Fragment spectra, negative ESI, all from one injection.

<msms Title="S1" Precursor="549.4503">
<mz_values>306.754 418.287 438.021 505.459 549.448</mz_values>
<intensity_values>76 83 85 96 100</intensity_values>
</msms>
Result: Best ion formula, uncertain: C34H61O5-. RT 228 s. Energy setting: 35.

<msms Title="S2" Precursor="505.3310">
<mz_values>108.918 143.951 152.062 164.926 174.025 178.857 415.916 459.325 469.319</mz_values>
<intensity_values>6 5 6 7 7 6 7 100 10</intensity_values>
<assignment>"" "" "" "" "" "" "" "C32H43O2- (loss of CH2O2)" ""</assignment>
</msms>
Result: Best ion formula, uncertain: C33H45O4-. A better scan would help confirm this. Estimated probability 0.71. RT 228 s. Energy setting: 35.

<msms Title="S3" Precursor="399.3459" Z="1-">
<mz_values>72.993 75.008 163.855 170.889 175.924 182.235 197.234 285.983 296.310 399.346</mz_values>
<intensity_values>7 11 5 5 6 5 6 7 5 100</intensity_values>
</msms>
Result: Ion formula C24H47O4-; adduct and structure open. A better scan would help confirm this. RT 229 s. Energy setting: 35.

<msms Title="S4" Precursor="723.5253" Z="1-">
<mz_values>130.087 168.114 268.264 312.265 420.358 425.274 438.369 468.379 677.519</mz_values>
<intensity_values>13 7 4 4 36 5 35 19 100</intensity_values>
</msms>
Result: Neutral losses: CH2O2 to 677.519. Formula candidates: C39H71N4O8- (score 0.17, explains 84%). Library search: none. RT 231 s. Energy setting: 35.

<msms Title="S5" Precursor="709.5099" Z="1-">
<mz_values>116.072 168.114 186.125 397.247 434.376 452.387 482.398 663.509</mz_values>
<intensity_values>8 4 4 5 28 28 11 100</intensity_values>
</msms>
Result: Formula candidates: C38H69N4O8- (score 0.14, explains 100%). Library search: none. RT 231 s. Energy setting: 35.

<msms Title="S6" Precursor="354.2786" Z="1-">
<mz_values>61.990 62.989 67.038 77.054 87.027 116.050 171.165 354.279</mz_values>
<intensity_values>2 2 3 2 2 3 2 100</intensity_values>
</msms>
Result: Ion formula C24H36NO-; adduct and structure open. A better scan would help confirm this. RT 231 s. Energy setting: 35.

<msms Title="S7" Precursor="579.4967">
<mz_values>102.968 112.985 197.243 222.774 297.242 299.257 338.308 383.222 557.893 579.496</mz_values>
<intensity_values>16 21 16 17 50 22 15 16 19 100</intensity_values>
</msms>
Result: Best ion formula, uncertain: C36H67O5-. RT 231 s. Energy setting: 35.

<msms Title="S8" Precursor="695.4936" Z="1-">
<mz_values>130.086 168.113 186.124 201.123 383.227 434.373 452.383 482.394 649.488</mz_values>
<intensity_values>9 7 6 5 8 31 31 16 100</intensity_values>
<assignment>"C6H12NO2-" "C8H14N3O-" "C8H16N3O2-" "C9H17N2O3-" "C18H31N4O5-" "C26H48N3O2-" "C26H50N3O3-" "" "C36H65N4O6- (loss of CH2O2)"</assignment>
</msms>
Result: Best ion formula, uncertain: C37H67N4O8-. Estimated probability 0.62. RT 234 s. Energy setting: 35.

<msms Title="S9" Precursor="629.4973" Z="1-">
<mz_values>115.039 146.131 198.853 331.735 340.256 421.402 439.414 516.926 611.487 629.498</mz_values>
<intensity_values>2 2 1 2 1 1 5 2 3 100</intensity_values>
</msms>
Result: Neutral losses: H2O to 611.487. No formula scored well. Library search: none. RT 234 s. Energy setting: 35.

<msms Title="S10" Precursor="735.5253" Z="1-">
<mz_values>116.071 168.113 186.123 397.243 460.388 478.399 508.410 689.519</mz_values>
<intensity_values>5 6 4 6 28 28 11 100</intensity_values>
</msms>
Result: Neutral losses: CH2O2 to 689.519. Formula candidates: C40H71N4O8- (score 0.18, explains 100%). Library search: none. RT 234 s. Energy setting: 35.

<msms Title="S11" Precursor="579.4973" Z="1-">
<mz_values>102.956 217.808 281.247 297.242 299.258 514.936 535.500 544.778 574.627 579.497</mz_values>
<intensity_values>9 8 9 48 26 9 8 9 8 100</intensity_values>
<assignment>"" "" "C18H33O2-" "C18H33O3-" "C18H35O3-" "" "" "" "" "C36H67O5- precursor"</assignment>
</msms>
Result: C36H67O5-; most likely C36H68O5 as [M-H]-. No structure assigned. Class: Fatty Acyls. Estimated probability 0.74. RT 237 s. Energy setting: 35.
Candidates for C36H68O5 [M-H]-, with the chance of each: 12-[(Z,12R)-12-hydroxyoctadec-9-enoyl]oxyoctadecanoic acid, CCCCCCC(O)CC=CCCCCCCCC(=O)OC(CCCCCC)CCCCCCCCCCC(=O)O, p=0.30 | 12-(12-hydroxyoctadecanoyloxy)octadec-9-enoic acid, CCCCCCC(O)CCCCCCCCCCC(=O)OC(CC=CCCCCCCCC(=O)O)CCCCCC, p=0.12 | 10-[(E)-17-carboxyheptadec-6-en-9-yl]oxyoctadecanoic acid, CCCCCC=CCC(CCCCCCCCC(=O)O)OC(CCCCCCCC)CCCCCCCCC(=O)O, p=0.08 | other, p=0.50

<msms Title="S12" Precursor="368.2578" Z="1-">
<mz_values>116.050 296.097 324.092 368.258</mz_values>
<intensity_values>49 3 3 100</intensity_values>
<assignment>"C8H6N-" "" "" "C24H34NO2- precursor"</assignment>
</msms>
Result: Best ion formula, uncertain: C24H34NO2-. Estimated probability 0.54. RT 237 s. Energy setting: 35.

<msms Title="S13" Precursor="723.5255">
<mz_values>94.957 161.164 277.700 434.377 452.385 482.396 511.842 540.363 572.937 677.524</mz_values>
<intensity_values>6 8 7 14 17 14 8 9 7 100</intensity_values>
<assignment>"" "C8H21N2O-" "" "C26H48N3O2-" "" "" "" "C28H50N3O7- (loss of C11H21NO)" "" "C38H69N4O6- (loss of CH2O2)"</assignment>
</msms>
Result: Best ion formula, uncertain: C39H71N4O8-. Estimated probability 0.61. RT 237 s. Energy setting: 35.

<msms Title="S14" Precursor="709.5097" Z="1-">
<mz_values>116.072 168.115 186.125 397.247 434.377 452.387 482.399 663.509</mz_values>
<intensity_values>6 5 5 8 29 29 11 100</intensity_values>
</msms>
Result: Formula candidates: C38H69N4O8- (score 0.09, explains 91%). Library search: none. RT 238 s. Energy setting: 35.

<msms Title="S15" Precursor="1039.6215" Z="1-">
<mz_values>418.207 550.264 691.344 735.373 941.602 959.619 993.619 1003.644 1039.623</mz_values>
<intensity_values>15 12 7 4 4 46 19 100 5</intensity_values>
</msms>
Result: Neutral losses: HCl to 1003.644, CH2O2 to 993.619. No formula scored well. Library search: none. RT 238 s. Energy setting: 35.

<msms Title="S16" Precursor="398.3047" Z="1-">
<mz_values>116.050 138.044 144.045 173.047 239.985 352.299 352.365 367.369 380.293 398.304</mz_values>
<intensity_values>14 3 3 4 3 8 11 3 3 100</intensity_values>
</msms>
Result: Neutral losses: H2O to 380.293, CH2O2 to 352.299. No formula scored well. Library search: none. RT 239 s. Energy setting: 35.

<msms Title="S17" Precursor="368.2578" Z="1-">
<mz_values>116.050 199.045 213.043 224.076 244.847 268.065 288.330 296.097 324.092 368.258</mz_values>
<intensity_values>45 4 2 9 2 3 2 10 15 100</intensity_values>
<assignment>"C8H6N-" "" "" "" "" "" "" "" "" "C24H34NO2- precursor"</assignment>
</msms>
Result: Best ion formula, uncertain: C24H34NO2-. Estimated probability 0.54. RT 240 s. Energy setting: 35.

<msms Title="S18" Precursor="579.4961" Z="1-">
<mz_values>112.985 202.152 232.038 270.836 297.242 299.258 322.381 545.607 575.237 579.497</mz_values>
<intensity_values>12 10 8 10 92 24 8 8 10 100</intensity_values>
<assignment>"" "" "" "" "C18H33O3-" "C18H35O3-" "" "" "" "C36H67O5- precursor"</assignment>
</msms>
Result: Best ion formula, uncertain: C36H67O5-. A better scan would help confirm this. Estimated probability 0.78. RT 240 s. Energy setting: 35.
Candidates for C36H68O5 [M-H]-, with the chance of each: 10-[(E)-17-carboxyheptadec-6-en-9-yl]oxyoctadecanoic acid, CCCCCC=CCC(CCCCCCCCC(=O)O)OC(CCCCCCCC)CCCCCCCCC(=O)O, p=0.09 | 12-[(Z,12R)-12-hydroxyoctadec-9-enoyl]oxyoctadecanoic acid, CCCCCCC(O)CC=CCCCCCCCC(=O)OC(CCCCCC)CCCCCCCCCCC(=O)O, p=0.06 | 18-[(12R)-12-hydroxyoctadec-9-enoyl]oxyoctadecanoic acid, CCCCCCC(O)CC=CCCCCCCCC(=O)OCCCCCCCCCCCCCCCCCC(=O)O, p=0.03 | other, p=0.82

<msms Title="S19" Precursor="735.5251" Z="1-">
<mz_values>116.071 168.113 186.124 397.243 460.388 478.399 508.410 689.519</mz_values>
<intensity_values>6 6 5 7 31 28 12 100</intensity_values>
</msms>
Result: Neutral losses: CH2O2 to 689.519. Formula candidates: C40H71N4O8- (score 0.16, explains 100%). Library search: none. RT 240 s. Energy setting: 35.

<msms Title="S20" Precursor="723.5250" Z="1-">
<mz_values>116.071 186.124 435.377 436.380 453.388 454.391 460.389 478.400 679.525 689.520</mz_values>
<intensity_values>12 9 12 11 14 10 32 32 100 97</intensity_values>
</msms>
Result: Formula candidates: C39H71N4O8- (score 0.12, explains 100%). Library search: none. RT 240 s. Energy setting: 35.

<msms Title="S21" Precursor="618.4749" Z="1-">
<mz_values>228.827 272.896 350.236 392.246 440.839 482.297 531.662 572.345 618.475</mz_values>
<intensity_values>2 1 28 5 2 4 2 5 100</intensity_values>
<assignment>"" "" "C17H36NO4S-" "C19H38NO5S-" "" "" "" "" "C34H68NO6S- precursor"</assignment>
</msms>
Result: Best ion formula, uncertain: C34H68NO6S-. Class: Fatty Acyls. A better scan would help confirm this. Estimated probability 0.76. RT 241 s. Energy setting: 35.

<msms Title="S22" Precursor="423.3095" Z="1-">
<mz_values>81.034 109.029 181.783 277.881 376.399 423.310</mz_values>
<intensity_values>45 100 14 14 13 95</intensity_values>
<assignment>"C5H5O-" "C6H5O2-" "" "" "" "C25H43O5- precursor"</assignment>
</msms>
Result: Best ion formula, uncertain: C25H43O5-. Estimated probability 0.51. RT 241 s. Energy setting: 35.

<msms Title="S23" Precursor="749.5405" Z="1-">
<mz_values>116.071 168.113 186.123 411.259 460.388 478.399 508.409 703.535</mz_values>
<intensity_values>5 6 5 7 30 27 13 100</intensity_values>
<assignment>"C5H10NO2-" "C8H14N3O-" "C8H16N3O2-" "C20H35N4O5-" "C28H50N3O2-" "" "" "C40H71N4O6- (loss of CH2O2)"</assignment>
</msms>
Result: Best ion formula, uncertain: C41H73N4O8-. Estimated probability 0.55. RT 244 s. Energy setting: 35.

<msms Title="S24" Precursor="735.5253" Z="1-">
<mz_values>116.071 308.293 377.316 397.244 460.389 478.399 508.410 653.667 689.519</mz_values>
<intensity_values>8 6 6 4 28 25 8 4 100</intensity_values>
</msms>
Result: Neutral losses: CH2O2 to 689.519. Formula candidates: C40H71N4O8- (score 0.34, explains 70%). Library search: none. RT 244 s. Energy setting: 35.

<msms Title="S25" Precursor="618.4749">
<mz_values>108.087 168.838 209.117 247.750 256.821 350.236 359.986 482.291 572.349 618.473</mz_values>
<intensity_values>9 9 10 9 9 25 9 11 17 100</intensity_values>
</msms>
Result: Best ion formula, uncertain: C34H68NO6S-. A better scan would help confirm this. RT 245 s. Energy setting: 35.

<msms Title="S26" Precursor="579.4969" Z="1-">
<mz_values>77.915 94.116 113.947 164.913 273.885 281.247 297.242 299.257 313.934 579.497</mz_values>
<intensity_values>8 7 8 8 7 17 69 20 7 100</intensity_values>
<assignment>"" "" "" "" "" "C18H33O2-" "C18H33O3-" "C18H35O3-" "" "C36H67O5- precursor"</assignment>
</msms>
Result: Best ion formula, uncertain: C36H67O5-. A better scan would help confirm this. Estimated probability 0.77. RT 246 s. Energy setting: 35.

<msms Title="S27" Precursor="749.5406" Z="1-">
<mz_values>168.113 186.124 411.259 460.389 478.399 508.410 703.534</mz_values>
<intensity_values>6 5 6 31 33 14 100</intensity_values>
<assignment>"C8H14N3O-" "C8H16N3O2-" "C20H35N4O5-" "C28H50N3O2-" "" "" "C40H71N4O6- (loss of CH2O2)"</assignment>
</msms>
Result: Best ion formula, uncertain: C41H73N4O8-. Estimated probability 0.55. RT 247 s. Energy setting: 35.

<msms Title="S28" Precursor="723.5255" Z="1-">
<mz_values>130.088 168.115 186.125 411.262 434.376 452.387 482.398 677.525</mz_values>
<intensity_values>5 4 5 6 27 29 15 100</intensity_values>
<assignment>"C6H12NO2-" "C8H14N3O-" "C8H16N3O2-" "C20H35N4O5-" "C26H48N3O2-" "" "" "C38H69N4O6- (loss of CH2O2)"</assignment>
</msms>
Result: Best ion formula, uncertain: C39H71N4O8-. Estimated probability 0.61. RT 247 s. Energy setting: 35.

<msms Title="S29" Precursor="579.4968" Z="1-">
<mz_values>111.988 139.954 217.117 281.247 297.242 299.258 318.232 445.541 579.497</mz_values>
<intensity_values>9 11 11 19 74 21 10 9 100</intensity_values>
<assignment>"" "" "" "C18H33O2-" "C18H33O3-" "C18H35O3-" "" "" "C36H67O5- precursor"</assignment>
</msms>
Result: Best ion formula, uncertain: C36H67O5-. Class: Fatty Acyls. Estimated probability 0.81. RT 249 s. Energy setting: 35.

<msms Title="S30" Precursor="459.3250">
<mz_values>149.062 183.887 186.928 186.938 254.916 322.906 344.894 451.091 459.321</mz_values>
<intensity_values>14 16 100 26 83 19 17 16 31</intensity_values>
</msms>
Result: Best ion formula, uncertain: C32H43O2-. Another ion of the same compound would help confirm this. Much of the strong signal is not assigned to this ion. The spectrum may be mixed. RT 250 s. Energy setting: 35.

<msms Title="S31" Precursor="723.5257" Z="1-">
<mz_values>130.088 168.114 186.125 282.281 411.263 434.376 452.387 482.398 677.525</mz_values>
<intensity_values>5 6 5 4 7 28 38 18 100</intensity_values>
<assignment>"C6H12NO2-" "C8H14N3O-" "C8H16N3O2-" "C18H36NO-" "C20H35N4O5-" "C26H48N3O2-" "" "" "C38H69N4O6- (loss of CH2O2)"</assignment>
</msms>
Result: Best ion formula, uncertain: C39H71N4O8-. Estimated probability 0.61. RT 250 s. Energy setting: 35.

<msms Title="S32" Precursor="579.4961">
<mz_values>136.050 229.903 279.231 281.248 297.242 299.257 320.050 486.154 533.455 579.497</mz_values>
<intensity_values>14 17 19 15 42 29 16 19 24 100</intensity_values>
<assignment>"" "" "C18H31O2-" "C18H33O2-" "C18H33O3-" "C18H35O3-" "" "" "C34H61O4- (loss of C2H6O)" "C36H67O5- precursor"</assignment>
</msms>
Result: Best ion formula, uncertain: C36H67O5-. Estimated probability 0.69. RT 253 s. Energy setting: 35.
Candidates for C36H68O5 [M-H]-, with the chance of each: 10-[(E)-17-carboxyheptadec-6-en-9-yl]oxyoctadecanoic acid, CCCCCC=CCC(CCCCCCCCC(=O)O)OC(CCCCCCCC)CCCCCCCCC(=O)O, p=0.22 | 12-[(Z,12R)-12-hydroxyoctadec-9-enoyl]oxyoctadecanoic acid, CCCCCCC(O)CC=CCCCCCCCC(=O)OC(CCCCCC)CCCCCCCCCCC(=O)O, p=0.14 | 12-(12-hydroxyoctadecanoyloxy)octadec-9-enoic acid, CCCCCCC(O)CCCCCCCCCCC(=O)OC(CC=CCCCCCCCC(=O)O)CCCCCC, p=0.10 | [(E)-octadec-2-enoyl] 12-hydroxyoctadecaneperoxoate, CCCCCCCCCCCCCCCC=CC(=O)OOC(=O)CCCCCCCCCCC(O)CCCCCC, p=0.06 | other, p=0.48

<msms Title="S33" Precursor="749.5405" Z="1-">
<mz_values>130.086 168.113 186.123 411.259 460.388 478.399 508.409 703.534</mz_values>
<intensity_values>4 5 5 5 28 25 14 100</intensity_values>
<assignment>"C6H12NO2-" "C8H14N3O-" "C8H16N3O2-" "C20H35N4O5-" "C28H50N3O2-" "C28H52N3O3-" "" "C40H71N4O6- (loss of CH2O2)"</assignment>
</msms>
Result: Best ion formula, uncertain: C41H73N4O8-. Estimated probability 0.55. RT 253 s. Energy setting: 35.

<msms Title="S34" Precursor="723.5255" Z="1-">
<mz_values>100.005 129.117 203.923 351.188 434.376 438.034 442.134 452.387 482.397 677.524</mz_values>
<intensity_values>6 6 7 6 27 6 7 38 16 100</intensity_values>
<assignment>"C3H2NO3-" "" "" "" "C26H48N3O2-" "" "" "" "" "C38H69N4O6- (loss of CH2O2)"</assignment>
</msms>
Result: Best ion formula, uncertain: C39H71N4O8-. Estimated probability 0.61. RT 254 s. Energy setting: 35.

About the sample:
Species: Homo sapiens
Mass spectrometer: Obitrap ID-X Tribrid
Sample metadata: method: HILIC, negative ESI, metabolomics; decomposition stage: Skeletonised; time: 834 days post-mortem; clinical group: deceased body donor; material: tibial bone
Data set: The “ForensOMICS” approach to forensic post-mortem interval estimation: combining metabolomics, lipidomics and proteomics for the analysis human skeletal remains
